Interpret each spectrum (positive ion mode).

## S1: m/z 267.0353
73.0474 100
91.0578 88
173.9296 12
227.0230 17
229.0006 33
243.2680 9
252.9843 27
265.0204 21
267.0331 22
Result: Likely iron adduct ion: FeC8H19O4S+. A better scan would help confirm this. Observed at 15.9 min.

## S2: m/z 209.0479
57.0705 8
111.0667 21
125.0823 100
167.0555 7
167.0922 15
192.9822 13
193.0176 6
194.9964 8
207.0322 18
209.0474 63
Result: By mass alone: 111.0667 C4H7N4+, 57.0705 C4H9+. Observed at 15.9 min.

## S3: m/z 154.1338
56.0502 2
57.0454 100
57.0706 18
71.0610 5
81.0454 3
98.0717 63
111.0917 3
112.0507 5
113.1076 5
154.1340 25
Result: Ion C8H16N3+, likely [M+H]+ of C8H15N3; structure open. Observed at 14.8 min.
Peak assignments: 57.0454 = C2H5N2+ (loss of C6H11N); 57.0706 = C4H9+ (loss of C4H7N3); 71.0610 = C3H7N2+ (loss of C5H9N); 98.0717 = C4H8N3+ (loss of C4H8); 113.1076 = C6H13N2+ (loss of C2H3N); 154.1340 = C8H16N3+ precursor

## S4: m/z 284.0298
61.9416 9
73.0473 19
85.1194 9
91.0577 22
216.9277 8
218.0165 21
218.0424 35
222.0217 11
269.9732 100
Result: Likely inorganic or metal-containing ion. A better scan would help confirm this. Observed at 15.3 min.

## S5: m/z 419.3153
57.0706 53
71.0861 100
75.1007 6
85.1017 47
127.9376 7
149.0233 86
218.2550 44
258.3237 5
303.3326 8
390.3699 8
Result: Ion C26H43O4+, likely [M+H]+ of C26H42O4; structure open. Likely class: Benzene and substituted derivatives. Observed at 15.5 min.
Peak assignments: 57.0706 = C4H9+; 71.0861 = C5H11+; 85.1017 = C6H13+; 149.0233 = C8H5O3+
Structure candidates for C26H42O4 [M+H]+, most likely first: Diisononyl phthalate, CC(C)CCCCCCOC(=O)c1ccccc1C(=O)OCCCCCCC(C)C (0.30); Bis(3,5,5-trimethylhexyl) phthalate, CC(CCOC(=O)c1ccccc1C(=O)OCCC(C)CC(C)(C)C)CC(C)(C)C (0.05); bis(2,4-dimethylheptyl) benzene-1,2-dicarboxylate, CCCC(C)CC(C)COC(=O)c1ccccc1C(=O)OCC(C)CC(C)CCC (0.03); other (0.62)

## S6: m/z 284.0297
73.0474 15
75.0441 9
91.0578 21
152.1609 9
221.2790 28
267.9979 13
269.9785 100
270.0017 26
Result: Likely inorganic or metal-containing ion. A better scan would help confirm this. Observed at 15.9 min.

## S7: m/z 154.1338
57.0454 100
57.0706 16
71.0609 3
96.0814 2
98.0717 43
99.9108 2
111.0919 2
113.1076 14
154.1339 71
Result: Ion C8H16N3+, likely [M+H]+ of C8H15N3; structure open. Observed at 15.7 min.
Peak assignments: 57.0454 = C2H5N2+ (loss of C6H11N); 57.0706 = C4H9+ (loss of C4H7N3); 98.0717 = C4H8N3+ (loss of C4H8); 113.1076 = C6H13N2+ (loss of C2H3N); 154.1339 = C8H16N3+ precursor

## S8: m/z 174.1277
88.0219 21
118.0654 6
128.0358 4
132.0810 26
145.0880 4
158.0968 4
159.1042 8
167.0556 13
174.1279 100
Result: [M+H]+ of C12H15N, probably 2,2,4-Trimethyl-1,2-dihydroquinoline, CC1=CC(C)(C)Nc2ccccc21. Observed at 14.9 min.
Peak assignments: 118.0654 = C8H8N+ (loss of C4H8); 132.0810 = C9H10N+ (loss of C3H6); 145.0880 = C10H11N+•; 158.0968 = C11H12N+ (loss of CH4); 159.1042 = C11H13N+•; 174.1279 = C12H16N+ precursor
Structure candidates for C12H15N [M+H]+, most likely first: 2,2,4-Trimethyl-1,2-dihydroquinoline, CC1=CC(C)(C)Nc2ccccc21 (0.71); other (0.29)

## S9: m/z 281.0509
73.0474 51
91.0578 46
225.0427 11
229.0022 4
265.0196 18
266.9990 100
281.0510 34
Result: Likely siloxane background ion. Observed at 15.3 min.

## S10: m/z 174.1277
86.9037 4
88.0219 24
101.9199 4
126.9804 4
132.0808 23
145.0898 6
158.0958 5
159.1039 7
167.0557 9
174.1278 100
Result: Composition C12H16N+; not identified further. A better scan would help confirm this. Observed at 15.9 min.

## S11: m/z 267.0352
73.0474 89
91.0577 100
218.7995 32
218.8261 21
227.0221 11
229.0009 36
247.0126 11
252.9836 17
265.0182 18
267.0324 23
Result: Likely iron adduct ion: FeC8H19O4S+. A better scan would help confirm this. Observed at 15.5 min.

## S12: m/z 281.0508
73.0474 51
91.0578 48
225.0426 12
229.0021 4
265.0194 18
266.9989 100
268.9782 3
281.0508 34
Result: Likely siloxane background ion. Observed at 15.6 min.

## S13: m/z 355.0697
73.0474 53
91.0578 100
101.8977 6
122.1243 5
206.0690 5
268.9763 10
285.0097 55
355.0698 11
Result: Likely siloxane background ion. Observed at 15.2 min.

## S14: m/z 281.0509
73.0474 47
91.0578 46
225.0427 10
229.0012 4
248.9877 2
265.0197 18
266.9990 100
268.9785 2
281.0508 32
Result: Likely siloxane background ion. Observed at 14.9 min.

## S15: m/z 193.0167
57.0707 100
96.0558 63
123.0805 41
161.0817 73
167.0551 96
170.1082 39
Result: Likely magnesium adduct ion: MgC8H9O2S+. A better scan would help confirm this. Observed at 15.9 min.

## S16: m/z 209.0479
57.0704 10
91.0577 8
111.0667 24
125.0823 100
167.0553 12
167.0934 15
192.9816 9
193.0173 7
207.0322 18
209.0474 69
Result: By mass alone: 111.0667 C4H7N4+, 57.0704 C4H9+. Observed at 15.4 min.

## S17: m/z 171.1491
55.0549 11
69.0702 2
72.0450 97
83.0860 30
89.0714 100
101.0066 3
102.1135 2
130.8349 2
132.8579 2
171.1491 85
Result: Ion C9H19N2O+, likely [M+H]+ of C9H18N2O; structure open. Observed at 14.9 min.
Peak assignments: 55.0549 = C4H7+; 72.0450 = C3H6NO+ (loss of C6H13N); 83.0860 = C6H11+ (loss of C3H8N2O); 89.0714 = C3H9N2O+ (loss of C6H10); 171.1491 = C9H19N2O+ precursor
Structure candidates for C9H18N2O [M+H]+, most likely first: 3-Cyclohexyl-1,1-dimethylurea, CN(C)C(=O)NC1CCCCC1 (0.19); other (0.81)

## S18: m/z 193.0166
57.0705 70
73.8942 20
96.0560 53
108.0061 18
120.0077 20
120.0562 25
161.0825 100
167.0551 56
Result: Likely siloxane background ion. A better scan would help confirm this. Observed at 15.0 min.

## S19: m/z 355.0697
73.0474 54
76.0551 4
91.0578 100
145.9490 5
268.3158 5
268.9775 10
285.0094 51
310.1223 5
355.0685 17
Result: Likely siloxane background ion. Observed at 16.0 min.

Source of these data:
Source given for the study: environmental samples
MS platform: Q Exactive
Material: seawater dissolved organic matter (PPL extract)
Method: LC-MS/MS positive mode, Q Exactive
Setting: shipboard incubation experiment
Data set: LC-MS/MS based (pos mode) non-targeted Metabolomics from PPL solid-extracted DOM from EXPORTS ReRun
